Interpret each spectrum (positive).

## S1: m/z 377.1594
107.0857  16.70 [C8H11+],
119.0856  17.10 [C9H11+],
229.1224  15.36 [C15H17O2+],
239.1429  16.36 [C17H19O+],
253.1228  15.34 [C17H17O2+],
267.1380  16.52 [C18H19O2+],
269.1525  16.04,
271.1336  18.04 [C17H19O3+],
285.1486  19.80 [C18H21O3+],
299.1642  14.67 [C19H23O3+],
313.1427  26.98 [C19H21O4+],
313.1795  20.85,
317.1387  15.20 [C18H21O5+],
327.2074  16.27,
331.1559  23.52,
331.1868  22.31,
341.1437  19.32,
341.1739  21.64,
345.2183  31.37,
359.1490  36.82 [C20H23O6+],
359.1870  40.28,
377.1584  100.00 [C20H25O7+ precursor]
Interpretation: Ion C20H25O7+, likely [M+H]+ of C20H24O7; structure open. RT 6.8 min.

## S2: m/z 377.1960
105.0697  22.03 [C8H9+],
119.0859  20.62 [C9H11+],
133.1014  21.33 [C10H13+],
211.1123  22.35 [C15H15O+],
229.1226  21.07 [C15H17O2+],
267.1378  23.97 [C18H19O2+],
271.1326  23.49 [C17H19O3+],
285.1483  24.29 [C18H21O3+],
299.1275  25.96 [C18H19O4+],
299.1639  27.28 [C19H23O3+],
313.1429  40.28 [C19H21O4+],
313.1795  40.46 [C20H25O3+],
317.1378  20.50 [C18H21O5+],
317.1750  20.91 [C19H25O4+],
331.1538  38.40 [C19H23O5+],
331.1906  28.70 [C20H27O4+],
341.1384  22.70,
341.1762  30.57 [C21H25O4+],
345.2148  27.26,
359.1490  53.67,
359.1866  48.54 [C21H27O5+],
377.1964  100.00 [C21H29O6+ precursor]
Interpretation: Ion C21H29O6+, likely [M+H]+ of C21H28O6; structure open. RT 6.8 min.

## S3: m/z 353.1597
107.0858  10.96 [C8H11+],
121.0650  13.11 [C8H9O+],
135.0802  11.58 [C9H11O+],
145.1012  11.22 [C11H13+],
161.0968  10.17 [C11H13O+],
173.0966  10.68 [C12H13O+],
177.0916  10.17 [C11H13O2+],
187.1122  12.16 [C13H15O+],
215.1076  11.44 [C14H15O2+],
243.1380  11.51 [C16H19O2+],
261.1485  12.65 [C16H21O3+],
271.1340  11.34 [C17H19O3+],
271.1688  11.58,
275.1271  13.55 [C16H19O4+],
289.1436  20.36 [C17H21O4+],
289.1793  13.20,
307.1538  17.04 [C17H23O5+],
317.1376  12.26 [C18H21O5+],
317.1750  15.44,
335.1485  20.30 [C18H23O6+],
335.1854  17.87,
353.1578  100.00 [C18H25O7+ precursor]
Interpretation: Ion C18H25O7+, likely [M+H]+ of C18H24O7; structure open. RT 6.8 min.

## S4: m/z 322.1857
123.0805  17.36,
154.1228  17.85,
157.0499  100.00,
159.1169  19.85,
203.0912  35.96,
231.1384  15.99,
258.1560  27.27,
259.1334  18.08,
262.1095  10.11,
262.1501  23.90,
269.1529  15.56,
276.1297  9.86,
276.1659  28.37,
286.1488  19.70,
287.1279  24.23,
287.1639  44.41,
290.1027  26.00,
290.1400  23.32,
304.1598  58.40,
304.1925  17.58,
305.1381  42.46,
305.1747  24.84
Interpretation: Ion formula probably C14H28NO7+. A better scan would help confirm this. RT 6.9 min.

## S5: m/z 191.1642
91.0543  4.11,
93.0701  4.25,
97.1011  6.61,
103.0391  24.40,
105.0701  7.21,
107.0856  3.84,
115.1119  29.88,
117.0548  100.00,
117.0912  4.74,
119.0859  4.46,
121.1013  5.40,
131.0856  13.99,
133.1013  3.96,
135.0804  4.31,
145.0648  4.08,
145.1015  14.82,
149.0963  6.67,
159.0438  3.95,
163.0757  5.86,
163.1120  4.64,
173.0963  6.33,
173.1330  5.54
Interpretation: Ion formula probably C10H23O3+. Much of the strong signal is not assigned to this ion. RT 6.9 min.

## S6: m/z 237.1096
93.0699  2.88 [C7H9+],
105.0703  3.09 [C8H9+],
107.0856  4.20 [C8H11+],
131.0856  3.12 [C10H11+],
135.0804  5.14 [C9H11O+],
137.0962  6.37 [C9H13O+],
139.0753  2.83 [C8H11O2+],
145.1012  3.28 [C11H13+],
149.0962  4.64 [C10H13O+],
159.1171  3.13,
163.0759  3.38 [C10H11O2+],
163.1119  4.20 [C11H15O+],
173.1327  3.46,
177.0911  5.66 [C11H13O2+],
177.1273  4.43,
179.1068  12.12 [C11H15O2+],
181.0865  3.65 [C10H13O3+],
191.1069  5.39,
191.1430  5.04,
219.1017  4.18,
219.1381  7.34,
237.1104  100.00 [C11H18NaO4+ precursor]
Interpretation: Ion formula probably C11H18NaO4+. RT 6.9 min.

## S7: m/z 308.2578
86.0603  3.89 [C4H8NO+],
87.0442  8.15 [C4H7O2+],
98.0603  9.16 [C5H8NO+],
102.0552  6.12 [C4H8NO2+],
104.0708  39.79 [C4H10NO2+],
116.0708  33.35 [C5H10NO2+],
170.1175  30.54 [C9H16NO2+],
172.1333  30.30 [C9H18NO2+],
184.1335  14.44 [C10H18NO2+],
238.1801  25.59 [C14H24NO2+],
240.1962  71.09 [C14H26NO2+],
245.1540  4.82,
248.1326  4.38,
262.1488  5.45,
273.1132  3.92,
273.1491  6.81,
276.1243  6.98,
290.1490  7.37,
290.1788  7.09,
291.1216  5.86,
291.1584  8.81,
308.2581  100.00 [C19H34NO2+ precursor]
Interpretation: Ion formula probably C19H34NO2+. RT 7.0 min.

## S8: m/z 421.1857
107.0858  17.46 [C8H11+],
123.0804  21.74 [C8H11O+],
133.1015  17.50 [C10H13+],
135.0807  18.95 [C9H11O+],
161.0964  17.52 [C11H13O+],
173.0962  18.08 [C12H13O+],
187.1119  17.52 [C13H15O+],
269.1541  16.60 [C18H21O2+],
283.1324  17.35 [C18H19O3+],
297.1478  24.77,
311.1646  17.26 [C20H23O3+],
329.1745  20.62 [C20H25O4+],
339.1591  20.63 [C21H23O4+],
343.1544  20.40 [C20H23O5+],
357.1693  26.81 [C21H25O5+],
375.1805  28.00 [C21H27O6+],
385.1585  20.90,
385.2072  20.90,
389.1599  18.15 [C21H25O7+],
403.1683  27.29,
403.2220  21.01,
421.1843  100.00 [C22H29O8+ precursor]
Interpretation: Ion C22H29O8+, likely [M+H]+ of C22H28O8; structure open. RT 7.1 min.
Candidates for C22H28O8 [M+H]+, with the chance of each: CC1CC12C(=O)C1=C(C(=O)C2O)C2(C)CCCC(C)(CC(=O)O)C2C(O)C1OC=O, p=0.10 | not listed, p=0.90

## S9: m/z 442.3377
99.0806  6.70 [C6H11O+],
115.0754  11.15 [C6H11O2+],
117.0912  100.00 [C6H13O2+],
145.1015  4.57 [C11H13+],
175.1332  43.85 [C9H19O3+],
189.0911  5.10 [C12H13O2+],
233.1748  15.32 [C12H25O4+],
251.1860  6.40 [C12H27O5+],
347.1495  4.96,
361.2003  5.75,
371.1862  5.05,
375.1425  4.67,
379.1756  4.36,
389.1983  8.06,
393.1552  7.20,
407.1642  9.12,
407.2090  7.42,
425.3105  13.12 [C21H45O8+]
Interpretation: [M+NH4]+ of C21H44O8, probably PPG (7), CC(O)COC(C)COC(C)COC(C)COC(C)COC(C)COC(C)CO. Class: Organooxygen compounds. RT 7.1 min.
Candidates for C21H44O8 [M+NH4]+, with the chance of each: PPG (7), CC(O)COC(C)COC(C)COC(C)COC(C)COC(C)COC(C)CO, p=0.72 | CC(O)COCC(C)OCC(C)OCC(C)OCC(C)OCC(C)OCC(C)O, p=0.04 | not listed, p=0.24

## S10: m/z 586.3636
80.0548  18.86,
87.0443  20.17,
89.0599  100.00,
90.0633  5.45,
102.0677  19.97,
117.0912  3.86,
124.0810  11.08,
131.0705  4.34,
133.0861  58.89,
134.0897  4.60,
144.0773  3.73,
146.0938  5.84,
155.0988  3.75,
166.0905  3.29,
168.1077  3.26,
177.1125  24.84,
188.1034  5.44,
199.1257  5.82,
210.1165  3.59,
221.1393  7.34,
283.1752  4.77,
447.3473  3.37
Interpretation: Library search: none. Formula: undetermined. Small ions: 133.0861 C6H13O3+, 89.0599 C4H9O2+, 87.0443 C4H7O2+. Possible markers: 133.0861 (polyethylene glycol unit), 89.0599 (polyethylene glycol unit). RT 7.1 min.

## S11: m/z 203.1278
79.0545  6.87 [C6H7+],
81.0702  6.08 [C6H9+],
83.0858  19.51 [C6H11+],
93.0701  7.43 [C7H9+],
97.1014  74.41 [C7H13+],
107.0857  28.10 [C8H11+],
125.0963  100.00 [C8H13O+],
135.0806  20.02 [C9H11O+],
153.0913  15.78 [C9H13O2+],
157.1225  7.34 [C9H17O2+],
171.1018  4.05 [C9H15O3+],
189.1123  3.49,
203.1281  34.77 [C10H19O4+ precursor]
Interpretation: [M+H]+ of C10H18O4; a weak lead is COC(=O)CCCCCCCC(=O)O or something close to it. RT 7.1 min.
Candidates for C10H18O4 [M+H]+, with the chance of each: COC(=O)CCCCCCCC(=O)O, p=0.39 | Sebacic acid, O=C(O)CCCCCCCCC(=O)O, p=0.09 | not listed, p=0.52

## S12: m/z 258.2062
81.0703  22.99 [C6H9+],
97.0647  7.48 [C6H9O+],
99.0442  24.29 [C5H7O2+],
101.0602  8.05 [C5H9O2+],
107.0857  52.20 [C8H11+],
109.1015  9.74 [C8H13+],
121.1011  10.64 [C9H13+],
125.0962  100.00 [C8H13O+],
135.1169  7.55 [C10H15+],
137.0964  9.50 [C9H13O+],
155.1070  22.42 [C9H15O2+],
163.1484  7.46 [C12H19+],
167.0707  12.24,
177.1276  24.04 [C12H17O+],
195.1385  25.61 [C12H19O2+],
205.1227  29.76,
213.2049  28.86,
222.1577  11.69,
223.1336  71.53,
223.1689  7.78 [C14H23O2+],
241.1437  55.96,
241.1792  7.69 [C14H25O3+]
Interpretation: Ion C14H28NO3+, likely [M+NH4]+ of C14H24O3; structure open. RT 7.2 min.

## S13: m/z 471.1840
81.0701  2.06 [C6H9+],
83.0492  2.00 [C5H7O+],
89.0597  1.97 [C4H9O2+],
95.0489  2.01 [C6H7O+],
95.0853  5.04 [C7H11+],
97.0649  2.00 [C6H9O+],
107.0858  2.05 [C8H11+],
119.0857  2.29 [C9H11+],
121.0649  1.96 [C8H9O+],
135.0803  2.20 [C9H11O+],
149.0957  1.92 [C10H13O+],
151.0754  2.23 [C9H11O2+],
157.1015  2.32 [C12H13+],
175.1112  1.95 [C12H15O+],
195.0631  21.88 [C8H12NaO4+],
213.0737  13.42 [C8H14NaO5+],
281.0992  38.23 [C12H18NaO6+],
299.1102  18.30 [C12H20NaO7+],
367.1371  11.76 [C16H24NaO8+],
385.1487  8.78,
447.3507  3.03,
471.1835  100.00 [C20H32NaO11+ precursor]
Interpretation: [M+Na]+ of C20H32O11, probably CC(O)CC(=O)OC(C)CC(=O)OC(C)CC(=O)OC(C)CC(=O)OC(C)CC(=O)O. Class: Carboxylic acids and derivatives. RT 7.3 min.
Candidates for C20H32O11 [M+Na]+, with the chance of each: CC(O)CC(=O)OC(C)CC(=O)OC(C)CC(=O)OC(C)CC(=O)OC(C)CC(=O)O, p=0.74 | not listed, p=0.26

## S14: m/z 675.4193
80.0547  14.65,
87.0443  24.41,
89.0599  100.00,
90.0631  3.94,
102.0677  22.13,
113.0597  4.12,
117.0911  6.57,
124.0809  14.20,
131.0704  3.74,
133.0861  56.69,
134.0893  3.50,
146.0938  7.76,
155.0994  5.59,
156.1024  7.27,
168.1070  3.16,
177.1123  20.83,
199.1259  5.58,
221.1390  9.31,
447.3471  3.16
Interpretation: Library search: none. Formula: undetermined. Small ions: 156.1024 C8H14NO2+, 133.0861 C6H13O3+, 117.0911 C6H13O2+, 89.0599 C4H9O2+, 87.0443 C4H7O2+. Possible markers: 133.0861 (polyethylene glycol unit), 89.0599 (polyethylene glycol unit). RT 7.3 min.

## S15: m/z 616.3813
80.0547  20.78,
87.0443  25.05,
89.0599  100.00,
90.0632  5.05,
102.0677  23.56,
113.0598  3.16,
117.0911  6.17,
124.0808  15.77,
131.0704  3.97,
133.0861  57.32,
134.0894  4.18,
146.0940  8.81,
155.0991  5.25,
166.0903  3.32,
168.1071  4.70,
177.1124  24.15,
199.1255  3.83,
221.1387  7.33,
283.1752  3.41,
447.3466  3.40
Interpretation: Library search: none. Formula: undetermined. Small ions: 133.0861 C6H13O3+, 117.0911 C6H13O2+, 89.0599 C4H9O2+, 87.0443 C4H7O2+. Possible markers: 133.0861 (polyethylene glycol unit), 89.0599 (polyethylene glycol unit). RT 7.4 min.

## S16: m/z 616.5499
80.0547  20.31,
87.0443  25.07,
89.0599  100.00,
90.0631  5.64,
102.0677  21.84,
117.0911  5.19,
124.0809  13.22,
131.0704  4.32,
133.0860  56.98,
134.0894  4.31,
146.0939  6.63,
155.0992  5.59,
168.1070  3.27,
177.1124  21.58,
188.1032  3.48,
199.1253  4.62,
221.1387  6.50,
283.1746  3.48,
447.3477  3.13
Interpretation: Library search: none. Formula: undetermined. Small ions: 133.0860 C6H13O3+, 117.0911 C6H13O2+, 89.0599 C4H9O2+, 87.0443 C4H7O2+. Possible markers: 133.0860 (polyethylene glycol unit), 89.0599 (polyethylene glycol unit). RT 7.4 min.

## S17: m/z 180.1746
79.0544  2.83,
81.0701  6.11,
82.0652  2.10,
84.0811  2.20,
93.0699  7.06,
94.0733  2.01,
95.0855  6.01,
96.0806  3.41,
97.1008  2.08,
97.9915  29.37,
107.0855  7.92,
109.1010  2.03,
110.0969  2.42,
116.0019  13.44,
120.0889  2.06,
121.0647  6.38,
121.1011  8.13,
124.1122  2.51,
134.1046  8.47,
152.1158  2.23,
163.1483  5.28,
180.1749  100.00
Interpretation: Ion formula C12H22N+; adduct and structure open. May be an in-source fragment. RT 7.5 min.

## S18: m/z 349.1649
107.0856  15.89 [C8H11+],
119.0860  15.69 [C9H11+],
121.1012  16.86 [C9H13+],
151.0756  15.72 [C9H11O2+],
157.1010  18.16 [C12H13+],
159.1171  18.03 [C12H15+],
161.0963  15.43 [C11H13O+],
177.0911  15.09 [C11H13O2+],
187.1121  16.43 [C13H15O+],
229.1230  18.70 [C15H17O2+],
243.1382  24.57 [C16H19O2+],
257.1537  18.44 [C17H21O2+],
271.1328  21.08 [C17H19O3+],
285.1485  30.13 [C18H21O3+],
285.1851  25.37,
289.1431  16.64 [C17H21O4+],
303.1593  32.08 [C18H23O4+],
313.1429  16.74 [C19H21O4+],
313.1800  26.05,
331.1539  41.43 [C19H23O5+],
331.1907  36.74,
349.1635  100.00 [C19H25O6+ precursor]
Interpretation: Ion C19H25O6+, likely [M+H]+ of C19H24O6; structure open. RT 7.5 min.

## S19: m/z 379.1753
107.0858  30.27 [C8H11+],
123.0806  22.24 [C8H11O+],
133.1012  20.35 [C10H13+],
135.0805  24.05 [C9H11O+],
157.1009  24.21 [C12H13+],
159.1170  22.01 [C12H15+],
173.0964  20.57 [C12H13O+],
241.1232  23.62 [C16H17O2+],
255.1391  31.32 [C17H19O2+],
269.1538  30.49 [C18H21O2+],
273.1494  20.64 [C17H21O3+],
287.1639  31.81 [C18H23O3+],
297.1478  22.34 [C19H21O3+],
301.1435  31.18 [C18H21O4+],
315.1588  42.02 [C19H23O4+],
315.1949  23.58,
333.1698  30.83 [C19H25O5+],
343.1600  33.91,
343.1899  37.21,
361.1620  46.41,
361.2051  24.46,
379.1741  100.00 [C20H27O7+ precursor]
Interpretation: Ion C20H27O7+, likely [M+H]+ of C20H26O7; structure open. RT 7.5 min.

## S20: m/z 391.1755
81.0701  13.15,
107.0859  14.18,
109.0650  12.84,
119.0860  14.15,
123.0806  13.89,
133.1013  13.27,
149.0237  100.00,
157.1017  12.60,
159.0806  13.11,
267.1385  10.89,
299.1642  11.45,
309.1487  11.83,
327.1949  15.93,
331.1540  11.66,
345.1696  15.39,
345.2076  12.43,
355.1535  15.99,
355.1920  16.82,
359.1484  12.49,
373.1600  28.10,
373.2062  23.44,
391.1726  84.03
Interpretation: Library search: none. Candidate ion formulas, none certain: C21H27O7+, score 0.87. If right, neutral C21H26O7, [M+H]+. If C21H27O7+: main product ions: 359.1484 C20H23O6+, 355.1535 C21H23O5+, 345.1696 C20H25O5+, 331.1540 C19H23O5+, 309.1487 C20H21O3+, 299.1642 C19H23O3+, 267.1385 C18H19O2+, 159.0806 C11H11O+, 157.1017 C12H13+, 149.0237 C8H5O3+, 133.1013 C10H13+, 123.0806 C8H11O+, 119.0860 C9H11+, 109.0650 C7H9O+, 107.0859 C8H11+, 81.0701 C6H9+. Precursor loses CH4O to 359.1484, CH2O2 to 345.1696, C2H4O2 to 331.1540. RT 7.6 min.

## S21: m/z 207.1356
91.0545  3.92 [C7H7+],
105.0700  5.70 [C8H9+],
107.0857  4.28 [C8H11+],
109.1014  4.13 [C8H13+],
119.0858  7.17 [C9H11+],
121.1008  4.64 [C9H13+],
123.0803  4.97 [C8H11O+],
133.0653  3.53,
133.1012  6.82 [C10H13+],
147.0808  9.10,
147.1170  12.11 [C11H15+],
149.0963  7.43,
151.0754  3.88,
161.0962  7.33,
161.1327  7.96,
165.0912  4.21,
165.1275  7.12 [C11H17O+],
175.0759  3.51,
189.0913  9.59,
189.1275  7.37,
189.1647  3.63,
207.1364  100.00 [C11H20NaO2+ precursor]
Interpretation: Ion C11H20NaO2+, likely [M+Na]+ of C11H20O2; structure open. Another ion of the same compound would help confirm this. RT 7.7 min.

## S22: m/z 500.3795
99.0806  4.57 [C6H11O+],
115.0756  9.06 [C6H11O2+],
117.0912  100.00 [C6H13O2+],
175.1333  45.00 [C9H19O3+],
233.1755  18.44 [C12H25O4+],
447.3485  5.61,
448.3538  3.36,
483.3521  8.25 [C24H51O9+]
Interpretation: [M+NH4]+ of C24H50O9, probably PPG (8), CC(O)COC(C)COC(C)COC(C)COC(C)COC(C)COC(C)COC(C)CO. Class: Organooxygen compounds. RT 7.7 min.
Candidates for C24H50O9 [M+NH4]+, with the chance of each: PPG (8), CC(O)COC(C)COC(C)COC(C)COC(C)COC(C)COC(C)COC(C)CO, p=0.76 | OCCCOCCCOCCCOCCCOCCCOCCCOCCCOCCCO, p=0.05 | CC(O)COC(C)COC(C)COC(C)COCC(C)OCC(C)OCC(C)OCC(C)O, p=0.04 | not listed, p=0.15

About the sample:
Source given for the study: environmental samples
Acquired on: Q-Exactive
Preparation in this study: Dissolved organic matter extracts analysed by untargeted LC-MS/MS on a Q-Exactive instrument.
Method: Q-Exactive LC-MS/MS
Material: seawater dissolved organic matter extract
Title: DOM Scripps Pier - 02162016
Tags: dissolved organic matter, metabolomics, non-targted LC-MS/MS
